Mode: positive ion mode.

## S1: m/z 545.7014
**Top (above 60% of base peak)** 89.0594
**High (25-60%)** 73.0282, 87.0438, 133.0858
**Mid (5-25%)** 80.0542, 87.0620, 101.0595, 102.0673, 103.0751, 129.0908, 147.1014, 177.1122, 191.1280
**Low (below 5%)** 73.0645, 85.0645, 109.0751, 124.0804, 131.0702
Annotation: Small ions: 147.1014 C7H15O3+, 133.0858 C6H13O3+, 129.0908 C7H13O2+, 103.0751 C5H11O2+, 101.0595 C5H9O2+, 89.0594 C4H9O2+, 87.0438 C4H7O2+, 73.0282 C3H5O2+. No formula scored well. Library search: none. It comes off at 7.9 min.

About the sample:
Species: Escherichia coli
Instrument: Orbitrap ID-X
Run details: extract: XAD resin; medium: LB; method: Orbitrap ID-X LC-MS/MS
Dataset: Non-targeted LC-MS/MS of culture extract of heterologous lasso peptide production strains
